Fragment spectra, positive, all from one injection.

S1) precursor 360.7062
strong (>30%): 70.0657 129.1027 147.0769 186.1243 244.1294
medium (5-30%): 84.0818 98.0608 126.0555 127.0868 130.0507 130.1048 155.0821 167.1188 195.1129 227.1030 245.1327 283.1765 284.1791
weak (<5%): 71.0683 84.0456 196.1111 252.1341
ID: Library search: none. No formula scored well. By mass alone: 147.0769 C5H11N2O3+, 130.0507 C5H8NO3+, 84.0818 C5H10N+, 70.0657 C4H8N+. Possible markers: 70.0657 (proline immonium). It comes off at 0.8 min.

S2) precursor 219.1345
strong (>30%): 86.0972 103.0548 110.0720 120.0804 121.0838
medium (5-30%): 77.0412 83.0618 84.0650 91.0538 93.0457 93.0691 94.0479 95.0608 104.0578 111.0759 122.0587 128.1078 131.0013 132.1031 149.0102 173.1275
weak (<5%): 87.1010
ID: Tentative composition C9H19N2O4+. Class: Carboxylic acids and derivatives. Confidence 0.74. It comes off at 0.8 min.
Annotated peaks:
132.1031: C6H14NO2+ loss of C3H5NO2
128.1078: C7H14NO+ loss of C2H5NO3
120.0804: C8H10N+ loss of CH9NO4
103.0548: C8H7+
95.0608: C5H7N2+
93.0691: C7H9+
93.0457: C5H5N2+
91.0538: C7H7+
86.0972: C5H12N+
83.0618: C4H7N2+

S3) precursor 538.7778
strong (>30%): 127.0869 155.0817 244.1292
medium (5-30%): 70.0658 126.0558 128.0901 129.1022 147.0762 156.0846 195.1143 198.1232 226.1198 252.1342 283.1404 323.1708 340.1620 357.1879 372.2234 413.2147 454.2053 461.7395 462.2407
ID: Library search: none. No formula scored well. By mass alone: 147.0762 C5H11N2O3+, 70.0658 C4H8N+. Possible markers: 70.0658 (proline immonium). It comes off at 0.8 min.

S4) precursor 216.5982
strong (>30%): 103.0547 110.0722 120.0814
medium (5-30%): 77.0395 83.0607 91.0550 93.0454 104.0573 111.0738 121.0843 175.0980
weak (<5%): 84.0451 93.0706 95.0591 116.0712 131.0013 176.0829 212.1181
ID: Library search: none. No formula scored well. It comes off at 0.8 min.

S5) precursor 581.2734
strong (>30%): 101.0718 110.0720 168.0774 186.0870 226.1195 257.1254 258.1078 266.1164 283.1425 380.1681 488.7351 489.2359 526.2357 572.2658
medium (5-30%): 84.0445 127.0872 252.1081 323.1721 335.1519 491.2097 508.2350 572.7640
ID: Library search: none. No formula scored well. By mass alone: 101.0718 C4H9N2O+, 84.0445 C4H6NO+. Possible markers: 84.0445 (glutamate or glutamine fragment). It comes off at 0.8 min.

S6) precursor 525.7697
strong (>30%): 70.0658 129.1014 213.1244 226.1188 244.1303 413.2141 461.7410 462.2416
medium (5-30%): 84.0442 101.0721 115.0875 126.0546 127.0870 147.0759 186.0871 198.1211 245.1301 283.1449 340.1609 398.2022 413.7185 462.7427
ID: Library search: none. No formula scored well. By mass alone: 115.0875 C5H11N2O+, 101.0721 C4H9N2O+, 70.0658 C4H8N+. Possible markers: 70.0658 (proline immonium). It comes off at 0.8 min.

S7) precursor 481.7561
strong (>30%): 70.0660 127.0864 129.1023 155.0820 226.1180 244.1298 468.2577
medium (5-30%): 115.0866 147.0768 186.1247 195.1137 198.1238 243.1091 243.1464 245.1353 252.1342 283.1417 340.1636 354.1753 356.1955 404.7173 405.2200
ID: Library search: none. No formula scored well. By mass alone: 147.0768 C5H11N2O3+, 115.0866 C5H11N2O+, 70.0660 C4H8N+. Possible markers: 70.0660 (proline immonium). It comes off at 0.9 min.

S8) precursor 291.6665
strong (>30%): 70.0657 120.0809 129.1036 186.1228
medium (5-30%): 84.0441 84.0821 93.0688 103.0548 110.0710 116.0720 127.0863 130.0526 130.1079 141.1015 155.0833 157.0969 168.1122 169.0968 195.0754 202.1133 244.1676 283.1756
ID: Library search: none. No formula scored well. By mass alone: 84.0821 C5H10N+, 70.0657 C4H8N+. Possible markers: 84.0821 (lysine or pipecolate immonium), 70.0657 (proline immonium). It comes off at 0.9 min.

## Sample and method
Species: Homo sapiens
Mass spectrometer: maXis
Preparation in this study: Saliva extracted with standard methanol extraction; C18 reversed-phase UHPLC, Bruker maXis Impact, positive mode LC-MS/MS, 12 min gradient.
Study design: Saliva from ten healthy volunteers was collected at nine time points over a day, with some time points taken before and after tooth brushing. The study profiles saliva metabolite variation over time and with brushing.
Sample: time: time point 2; material: saliva; extract: methanol; treatment: after tooth brushing
Title: SEED - Saliva Metabolomics
